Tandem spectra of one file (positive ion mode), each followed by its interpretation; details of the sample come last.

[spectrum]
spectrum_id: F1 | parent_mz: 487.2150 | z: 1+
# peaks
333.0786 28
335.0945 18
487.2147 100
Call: Ion C21H36NaO11+, likely [M+Na]+ of C21H36O11; structure open. Likely class: Fatty Acyls. (p = 0.71). tR 251 s.
Possible structures for C21H36O11 [M+Na]+ (probability): C=CC(C)(CCC=C(C)CO)OC1OC(COC2OCC(O)C(O)C2O)C(O)C(O)C1O, p=0.35; C=CC(C)(CCC=C(C)CO)OC1OC(COC2OCC(O)(CO)C2O)C(O)C(O)C1O, p=0.09; none of these, p=0.56
Annotated peaks: 333.0786 = C11H18NaO10+; 335.0945 = C11H20NaO10+; 487.2147 = C21H36NaO11+ precursor

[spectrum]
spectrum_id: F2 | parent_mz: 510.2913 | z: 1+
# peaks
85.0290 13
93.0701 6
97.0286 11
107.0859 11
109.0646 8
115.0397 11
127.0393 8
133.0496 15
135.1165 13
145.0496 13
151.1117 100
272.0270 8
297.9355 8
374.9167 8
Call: Tentative composition C23H44NO11+. Another ion of the same compound would help confirm this. (p = 0.75). tR 252 s.
Annotated peaks: 85.0290 = C4H5O2+; 93.0701 = C7H9+; 97.0286 = C5H5O2+; 107.0859 = C8H11+; 109.0646 = C7H9O+; 115.0397 = C5H7O3+; 127.0393 = C6H7O3+; 133.0496 = C5H9O4+; 135.1165 = C10H15+; 145.0496 = C6H9O4+; 151.1117 = C10H15O+

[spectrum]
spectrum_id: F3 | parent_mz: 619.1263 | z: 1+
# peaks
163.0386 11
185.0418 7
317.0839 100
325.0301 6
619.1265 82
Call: Tentatively Quercetin 3-sambubioside, O=c1c(OC2OC(CO)C(O)C(O)C2OC2OCC(O)C(O)C2O)c(-c2ccc(O)c(O)c2)oc2cc(O)cc(O)c12 or a related isomer (C26H28O16, [M+Na]+). Likely class: Flavonoids. (p = 0.52). tR 254 s.
Possible structures for C26H28O16 [M+Na]+ (probability): Quercetin 3-sambubioside, O=c1c(OC2OC(CO)C(O)C(O)C2OC2OCC(O)C(O)C2O)c(-c2ccc(O)c(O)c2)oc2cc(O)cc(O)c12, p=0.29; Quercetin-3-O-vicianoside, O=c1c(OC2OC(COC3OCC(O)C(O)C3O)C(O)C(O)C2O)c(-c2ccc(O)c(O)c2)oc2cc(O)cc(O)c12, p=0.05; none of these, p=0.66
Annotated peaks: 163.0386 = C9H7O3+; 185.0418 = C6H10NaO5+; 317.0839 = C11H18NaO9+; 619.1265 = C26H28NaO16+ precursor

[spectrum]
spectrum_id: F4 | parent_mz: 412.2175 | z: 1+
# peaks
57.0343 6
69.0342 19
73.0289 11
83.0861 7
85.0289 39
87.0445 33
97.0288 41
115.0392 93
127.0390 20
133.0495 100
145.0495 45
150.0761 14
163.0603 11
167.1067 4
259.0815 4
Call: Tentatively CC(C)=CCCOC1OC(COC2OCC(O)(CO)C2O)C(O)C(O)C1O or a related isomer (C17H30O10, [M+NH4]+). Likely class: Fatty Acyls. (p = 0.52). tR 256 s.
Annotated peaks: 57.0343 = C3H5O+; 69.0342 = C4H5O+; 73.0289 = C3H5O2+; 83.0861 = C6H11+; 85.0289 = C4H5O2+; 87.0445 = C4H7O2+; 97.0288 = C5H5O2+; 115.0392 = C5H7O3+; 127.0390 = C6H7O3+; 133.0495 = C5H9O4+; 145.0495 = C6H9O4+; 150.0761 = C5H12NO4+; 163.0603 = C6H11O5+; 167.1067 = C10H15O2+

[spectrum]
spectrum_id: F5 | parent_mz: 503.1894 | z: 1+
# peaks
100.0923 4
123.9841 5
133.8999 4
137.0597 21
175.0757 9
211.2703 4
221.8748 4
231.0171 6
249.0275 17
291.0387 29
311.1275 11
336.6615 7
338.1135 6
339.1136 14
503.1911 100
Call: Tentative composition C26H31O10+. A better scan would help confirm this. tR 258 s.

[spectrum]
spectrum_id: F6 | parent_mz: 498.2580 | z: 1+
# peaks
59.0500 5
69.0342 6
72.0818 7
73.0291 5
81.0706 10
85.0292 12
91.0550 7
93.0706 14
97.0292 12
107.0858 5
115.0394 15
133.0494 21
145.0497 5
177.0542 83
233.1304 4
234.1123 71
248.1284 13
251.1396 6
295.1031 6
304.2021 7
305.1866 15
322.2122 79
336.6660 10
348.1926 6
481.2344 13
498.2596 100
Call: Tentative composition C27H36N3O6+. A better scan would help confirm this. (p = 0.59). tR 260 s.
Annotated peaks: 59.0500 = C3H7O+; 69.0342 = C4H5O+; 72.0818 = C4H10N+; 73.0291 = C3H5O2+; 81.0706 = C6H9+; 85.0292 = C4H5O2+; 91.0550 = C7H7+; 93.0706 = C7H9+; 97.0292 = C5H5O2+; 107.0858 = C8H11+; 115.0394 = C5H7O3+; 133.0494 = C5H9O4+; 145.0497 = C6H9O4+; 177.0542 = C10H9O3+; 234.1123 = C13H16NO3+; 248.1284 = C14H18NO3+; 251.1396 = C13H19N2O3+; 304.2021 = C17H26N3O2+; 305.1866 = C17H25N2O3+; 322.2122 = C17H28N3O3+; 348.1926 = C18H26N3O4+; 481.2344 = C27H33N2O6+ (loss of NH3); 498.2596 = C27H36N3O6+ precursor

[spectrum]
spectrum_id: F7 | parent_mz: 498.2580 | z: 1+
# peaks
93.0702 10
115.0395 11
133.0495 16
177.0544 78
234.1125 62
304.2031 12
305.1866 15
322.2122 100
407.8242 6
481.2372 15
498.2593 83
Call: Tentative composition C27H36N3O6+. A better scan would help confirm this. (p = 0.57). tR 262 s.
Annotated peaks: 93.0702 = C7H9+; 115.0395 = C5H7O3+; 133.0495 = C5H9O4+; 177.0544 = C10H9O3+; 234.1125 = C13H16NO3+; 305.1866 = C17H25N2O3+; 322.2122 = C17H28N3O3+; 498.2593 = C27H36N3O6+ precursor

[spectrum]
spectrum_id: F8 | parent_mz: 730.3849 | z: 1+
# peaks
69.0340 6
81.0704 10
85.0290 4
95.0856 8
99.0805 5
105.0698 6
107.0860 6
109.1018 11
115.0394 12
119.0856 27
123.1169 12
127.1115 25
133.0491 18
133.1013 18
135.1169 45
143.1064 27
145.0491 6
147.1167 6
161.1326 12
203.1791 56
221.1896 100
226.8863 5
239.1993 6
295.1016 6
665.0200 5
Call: Tentative composition C32H60NO17+. Another ion of the same compound would help confirm this. (p = 0.51). tR 263 s.
Annotated peaks: 69.0340 = C4H5O+; 81.0704 = C6H9+; 85.0290 = C4H5O2+; 95.0856 = C7H11+; 99.0805 = C6H11O+; 105.0698 = C8H9+; 107.0860 = C8H11+; 109.1018 = C8H13+; 115.0394 = C5H7O3+; 119.0856 = C9H11+; 123.1169 = C9H15+; 127.1115 = C8H15O+; 133.0491 = C5H9O4+; 133.1013 = C10H13+; 135.1169 = C10H15+; 143.1064 = C8H15O2+; 145.0491 = C6H9O4+; 147.1167 = C11H15+; 161.1326 = C12H17+; 203.1791 = C15H23+; 221.1896 = C15H25O+; 295.1016 = C11H19O9+

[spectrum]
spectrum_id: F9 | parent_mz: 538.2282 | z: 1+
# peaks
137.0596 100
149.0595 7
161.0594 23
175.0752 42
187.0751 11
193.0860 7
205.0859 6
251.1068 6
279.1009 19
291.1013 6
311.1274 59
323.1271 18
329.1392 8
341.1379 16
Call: Tentatively COc1cc(C2Oc3c(OC)cc(C=CCO)cc3C2COC2OC(CO)C(O)C(O)C2O)ccc1O or a related isomer (C26H32O11, [M+NH4]+). (p = 0.51). tR 263 s.
Possible structures for C26H32O11 [M+NH4]+ (probability): Dehydrodiconiferyl alcohol 4-O-beta-D-glucopyranoside, COc1cc(C2Oc3c(OC)cc(C=CCO)cc3C2CO)ccc1OC1OC(CO)C(O)C(O)C1O, p=0.30; COc1cc(C2Oc3c(OC)cc(C=CCO)cc3C2COC2OC(CO)C(O)C(O)C2O)ccc1O, p=0.05; COc1cc(C2Oc3c(OC)cc(C=CCOC4OC(CO)C(O)C(O)C4O)cc3C2CO)ccc1O, p=0.05; none of these, p=0.60
Annotated peaks: 137.0596 = C8H9O2+; 149.0595 = C9H9O2+; 161.0594 = C10H9O2+; 175.0752 = C11H11O2+; 187.0751 = C12H11O2+; 193.0860 = C11H13O3+; 205.0859 = C12H13O3+; 251.1068 = C17H15O2+; 279.1009 = C18H15O3+; 291.1013 = C19H15O3+; 311.1274 = C19H19O4+; 329.1392 = C19H21O5+; 341.1379 = C20H21O5+

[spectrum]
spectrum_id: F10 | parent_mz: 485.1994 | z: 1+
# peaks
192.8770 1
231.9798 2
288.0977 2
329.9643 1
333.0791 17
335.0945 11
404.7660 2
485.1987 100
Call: Tentative composition C21H34NaO11+. (p = 0.87). tR 266 s.
Annotated peaks: 333.0791 = C11H18NaO10+; 335.0945 = C11H20NaO10+; 485.1987 = C21H34NaO11+ precursor

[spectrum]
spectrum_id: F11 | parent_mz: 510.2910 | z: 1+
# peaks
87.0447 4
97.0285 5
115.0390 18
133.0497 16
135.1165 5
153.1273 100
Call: Tentative composition C23H44NO11+. (p = 0.61). tR 270 s.
Annotated peaks: 87.0447 = C4H7O2+; 97.0285 = C5H5O2+; 115.0390 = C5H7O3+; 133.0497 = C5H9O4+; 135.1165 = C10H15+; 153.1273 = C10H17O+

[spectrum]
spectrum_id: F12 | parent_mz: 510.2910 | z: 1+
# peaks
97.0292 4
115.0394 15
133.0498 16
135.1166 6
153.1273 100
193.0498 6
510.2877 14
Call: Tentative composition C23H44NO11+. (p = 0.61). tR 271 s.
Annotated peaks: 97.0292 = C5H5O2+; 115.0394 = C5H7O3+; 133.0498 = C5H9O4+; 135.1166 = C10H15+; 153.1273 = C10H17O+; 193.0498 = C10H9O4+; 510.2877 = C23H44NO11+ precursor

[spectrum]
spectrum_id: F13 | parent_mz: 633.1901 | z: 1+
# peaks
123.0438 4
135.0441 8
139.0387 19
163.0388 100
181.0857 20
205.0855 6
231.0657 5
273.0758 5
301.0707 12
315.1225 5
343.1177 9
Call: Fragments with one fitting formula: 139.0387 C7H7O3+. Tentative formulas, best first: C33H33N2O9S+ 0.23; C22H38N2O17P+ 0.10. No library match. tR 284 s.

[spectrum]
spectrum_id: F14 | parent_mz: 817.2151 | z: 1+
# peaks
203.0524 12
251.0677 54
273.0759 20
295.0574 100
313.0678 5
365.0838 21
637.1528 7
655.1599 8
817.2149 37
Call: Tentative composition C38H41O20+. A better scan would help confirm this. tR 286 s.

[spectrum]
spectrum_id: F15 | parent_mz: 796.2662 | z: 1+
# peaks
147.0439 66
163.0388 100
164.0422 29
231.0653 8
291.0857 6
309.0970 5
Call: Tentative composition C36H46NO19+. (p = 0.57). tR 287 s.
Annotated peaks: 147.0439 = C9H7O2+; 163.0388 = C9H7O3+; 231.0653 = C13H11O4+; 291.0857 = C15H15O6+; 309.0970 = C15H17O7+

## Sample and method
Organism: Plumeria rubra
Mass spectrometer: Orbitrap Fusion
Material: stem
Setting: botanical garden, adult live plants
Title: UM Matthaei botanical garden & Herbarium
